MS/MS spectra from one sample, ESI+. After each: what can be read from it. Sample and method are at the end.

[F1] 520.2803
70.0654 <65> [C4H8N+]
141.1044 <51> [C7H13N2O+]
143.1186 <202> [C7H15N2O+]
169.1003 <52> [C13H13+]
171.1146 <280> [C8H15N2O2+]
242.1527 <37>
279.1361 <999>
280.1395 <156>
337.1056 <31>
350.1725 <62>
Annotation?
Ion C25H38N5O7+, likely [M+H]+ of C25H37N5O7; structure open. Elutes at 179 s.

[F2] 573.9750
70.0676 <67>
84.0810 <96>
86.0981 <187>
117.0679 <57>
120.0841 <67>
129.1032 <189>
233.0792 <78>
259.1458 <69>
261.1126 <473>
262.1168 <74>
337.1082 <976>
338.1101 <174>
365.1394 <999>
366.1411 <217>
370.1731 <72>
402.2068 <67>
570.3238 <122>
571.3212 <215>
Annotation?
By mass alone: 86.0981 C5H12N+, 84.0810 C5H10N+. Commonly read as 86.0981 (leucine or isoleucine immonium), though other structures fit. Elutes at 198 s.

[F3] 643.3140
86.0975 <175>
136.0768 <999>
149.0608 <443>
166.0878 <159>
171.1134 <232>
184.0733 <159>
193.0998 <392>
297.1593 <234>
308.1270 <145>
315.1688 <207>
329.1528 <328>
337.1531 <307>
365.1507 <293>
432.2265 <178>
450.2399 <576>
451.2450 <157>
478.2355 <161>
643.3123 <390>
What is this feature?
By mass alone: 86.0975 C5H12N+. Tentative formulas, best first: C36H43N4O7+ 0.13. Elutes at 201 s.

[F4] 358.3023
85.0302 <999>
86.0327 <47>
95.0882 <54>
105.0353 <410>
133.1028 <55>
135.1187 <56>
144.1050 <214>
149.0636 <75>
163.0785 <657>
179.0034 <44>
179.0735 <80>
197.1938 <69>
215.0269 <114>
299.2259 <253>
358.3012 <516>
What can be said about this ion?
By mass alone: 135.1187 C10H15+, 85.0302 C4H5O2+. Elutes at 356 s.

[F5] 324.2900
82.0647 <43> [C5H8N+]
96.0799 <30>
107.0861 <30>
149.0586 <44>
197.0165 <51>
215.0226 <58>
252.2686 <131> [C17H34N+ (loss of C3H4O2)]
264.2693 <999> [C18H34N+ (loss of C2H4O2)]
265.2731 <213>
266.2798 <41>
282.2820 <39>
What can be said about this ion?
Probably Cer 20:1;O2, C20H39NO3, as [M+H-H2O]+. Elutes at 424 s.

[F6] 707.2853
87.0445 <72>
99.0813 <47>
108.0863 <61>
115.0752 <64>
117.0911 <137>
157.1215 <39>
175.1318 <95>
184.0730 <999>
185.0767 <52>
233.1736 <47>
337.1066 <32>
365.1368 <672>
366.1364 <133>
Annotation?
By mass alone: 87.0445 C4H7O2+. Elutes at 586 s.

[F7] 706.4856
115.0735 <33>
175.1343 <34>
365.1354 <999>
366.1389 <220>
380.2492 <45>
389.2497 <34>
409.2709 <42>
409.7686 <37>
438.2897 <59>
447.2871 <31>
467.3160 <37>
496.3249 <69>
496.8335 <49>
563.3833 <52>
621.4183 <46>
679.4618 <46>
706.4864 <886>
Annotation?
Tentative formulas, best first: C47H64NO4+ 0.09. Elutes at 721 s.

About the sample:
Organism or sample type: Homo sapiens
Acquired on: maXis
Preparation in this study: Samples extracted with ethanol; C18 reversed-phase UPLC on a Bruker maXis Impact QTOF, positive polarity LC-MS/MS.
Method: C18 RP-UPLC maXis Impact positive mode
Clinical group: healthy late preterm infant
Material: feces
Tags: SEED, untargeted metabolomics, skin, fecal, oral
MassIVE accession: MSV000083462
